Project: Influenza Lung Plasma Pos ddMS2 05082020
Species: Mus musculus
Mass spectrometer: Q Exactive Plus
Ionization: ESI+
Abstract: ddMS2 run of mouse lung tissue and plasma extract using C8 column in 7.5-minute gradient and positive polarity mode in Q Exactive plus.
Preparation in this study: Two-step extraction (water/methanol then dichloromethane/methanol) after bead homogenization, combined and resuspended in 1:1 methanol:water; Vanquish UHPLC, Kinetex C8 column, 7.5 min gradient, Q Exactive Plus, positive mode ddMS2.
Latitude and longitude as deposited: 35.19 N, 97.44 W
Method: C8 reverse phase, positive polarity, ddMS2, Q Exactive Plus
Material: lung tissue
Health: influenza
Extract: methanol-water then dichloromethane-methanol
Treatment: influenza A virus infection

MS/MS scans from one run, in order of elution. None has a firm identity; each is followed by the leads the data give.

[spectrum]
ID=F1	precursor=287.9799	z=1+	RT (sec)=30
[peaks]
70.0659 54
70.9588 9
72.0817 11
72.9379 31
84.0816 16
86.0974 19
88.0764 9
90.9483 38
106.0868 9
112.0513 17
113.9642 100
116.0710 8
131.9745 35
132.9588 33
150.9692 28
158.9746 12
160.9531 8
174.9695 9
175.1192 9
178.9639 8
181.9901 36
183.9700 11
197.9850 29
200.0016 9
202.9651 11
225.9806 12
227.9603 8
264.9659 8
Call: Likely inorganic or metal-containing ion. Confidence 0.80.

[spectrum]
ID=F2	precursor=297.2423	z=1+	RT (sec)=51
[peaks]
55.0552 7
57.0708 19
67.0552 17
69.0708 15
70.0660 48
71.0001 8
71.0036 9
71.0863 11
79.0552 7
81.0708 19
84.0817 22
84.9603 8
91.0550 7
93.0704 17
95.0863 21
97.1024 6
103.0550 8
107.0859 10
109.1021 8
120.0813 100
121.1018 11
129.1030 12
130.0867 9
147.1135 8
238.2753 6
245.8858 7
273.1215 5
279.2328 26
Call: Neutral losses: H2O to 279.2328. By mass alone: 121.1018 C9H13+, 109.1021 C8H13+, 107.0859 C8H11+, 97.1024 C7H13+, 95.0863 C7H11+, 93.0704 C7H9+, 91.0550 C7H7+, 84.0817 C5H10N+, 81.0708 C6H9+, 79.0552 C6H7+, 71.0863 C5H11+, 70.0660 C4H8N+, 69.0708 C5H9+, 67.0552 C5H7+, 57.0708 C4H9+, 55.0552 C4H7+. Formula: undetermined. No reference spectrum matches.

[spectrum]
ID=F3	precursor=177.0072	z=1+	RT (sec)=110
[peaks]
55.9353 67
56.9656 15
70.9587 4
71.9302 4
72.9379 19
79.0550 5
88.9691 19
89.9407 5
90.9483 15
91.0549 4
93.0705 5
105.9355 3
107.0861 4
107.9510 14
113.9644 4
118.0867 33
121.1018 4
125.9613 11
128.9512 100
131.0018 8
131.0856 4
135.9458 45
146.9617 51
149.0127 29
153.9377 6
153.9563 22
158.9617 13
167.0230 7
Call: Likely inorganic or metal-containing ion. Confidence 0.80.

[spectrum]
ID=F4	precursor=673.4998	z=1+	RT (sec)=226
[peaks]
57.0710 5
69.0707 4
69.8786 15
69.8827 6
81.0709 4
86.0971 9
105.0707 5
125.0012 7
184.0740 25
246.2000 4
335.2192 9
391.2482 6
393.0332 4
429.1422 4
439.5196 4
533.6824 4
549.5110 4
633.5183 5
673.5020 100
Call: By mass alone: 105.0707 C8H9+, 86.0971 C5H12N+, 81.0709 C6H9+, 69.0707 C5H9+, 57.0710 C4H9+. Formula: undetermined. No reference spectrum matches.

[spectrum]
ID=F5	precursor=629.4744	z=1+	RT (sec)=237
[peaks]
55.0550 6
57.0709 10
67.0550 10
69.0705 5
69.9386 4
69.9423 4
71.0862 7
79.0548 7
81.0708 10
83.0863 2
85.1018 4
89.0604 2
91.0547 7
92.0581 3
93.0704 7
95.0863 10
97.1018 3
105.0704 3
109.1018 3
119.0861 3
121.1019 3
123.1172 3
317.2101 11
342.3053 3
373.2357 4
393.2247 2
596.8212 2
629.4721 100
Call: By mass alone: 123.1172 C9H15+, 121.1019 C9H13+, 119.0861 C9H11+, 109.1018 C8H13+, 105.0704 C8H9+, 97.1018 C7H13+, 95.0863 C7H11+, 93.0704 C7H9+, 91.0547 C7H7+, 89.0604 C4H9O2+, 85.1018 C6H13+, 83.0863 C6H11+, 81.0708 C6H9+, 79.0548 C6H7+, 71.0862 C5H11+, 69.0705 C5H9+, 67.0550 C5H7+, 57.0709 C4H9+, 55.0550 C4H7+. Formula candidates: C34H65N2O8+ (score 0.08, explains 92%). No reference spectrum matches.

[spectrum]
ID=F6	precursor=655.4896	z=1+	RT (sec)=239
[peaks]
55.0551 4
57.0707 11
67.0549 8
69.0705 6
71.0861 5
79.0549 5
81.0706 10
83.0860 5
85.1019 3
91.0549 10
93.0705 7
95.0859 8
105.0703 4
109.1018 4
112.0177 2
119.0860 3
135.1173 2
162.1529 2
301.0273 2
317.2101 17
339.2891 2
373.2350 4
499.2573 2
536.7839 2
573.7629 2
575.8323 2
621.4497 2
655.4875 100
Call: By mass alone: 135.1173 C10H15+, 119.0860 C9H11+, 109.1018 C8H13+, 105.0703 C8H9+, 95.0859 C7H11+, 93.0705 C7H9+, 91.0549 C7H7+, 85.1019 C6H13+, 83.0860 C6H11+, 81.0706 C6H9+, 79.0549 C6H7+, 71.0861 C5H11+, 69.0705 C5H9+, 67.0549 C5H7+, 57.0707 C4H9+, 55.0551 C4H7+. Formula candidates: C36H67N2O8+ (score 0.24, explains 93%). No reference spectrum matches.

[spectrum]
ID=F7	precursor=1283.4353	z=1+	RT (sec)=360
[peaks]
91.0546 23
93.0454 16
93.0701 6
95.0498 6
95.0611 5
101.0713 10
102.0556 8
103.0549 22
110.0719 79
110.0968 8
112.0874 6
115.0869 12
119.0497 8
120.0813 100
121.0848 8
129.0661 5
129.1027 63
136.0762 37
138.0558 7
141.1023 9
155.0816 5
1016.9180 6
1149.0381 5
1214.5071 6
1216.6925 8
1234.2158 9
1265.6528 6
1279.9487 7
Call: By mass alone: 138.0558 C7H8NO2+, 129.0661 C5H9N2O2+, 120.0813 C8H10N+, 115.0869 C5H11N2O+, 112.0874 C5H10N3+, 110.0968 C7H12N+, 110.0719 C5H8N3+, 103.0549 C8H7+, 102.0556 C4H8NO2+, 101.0713 C4H9N2O+, 95.0611 C5H7N2+, 95.0498 C6H7O+, 93.0701 C7H9+, 93.0454 C5H5N2+, 91.0546 C7H7+. Formula: undetermined. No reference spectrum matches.

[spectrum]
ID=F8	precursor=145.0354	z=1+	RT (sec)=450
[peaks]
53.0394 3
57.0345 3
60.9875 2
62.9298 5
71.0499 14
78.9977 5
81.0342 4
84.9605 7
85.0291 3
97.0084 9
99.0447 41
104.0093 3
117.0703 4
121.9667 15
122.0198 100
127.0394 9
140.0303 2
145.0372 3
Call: Formula: undetermined. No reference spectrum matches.
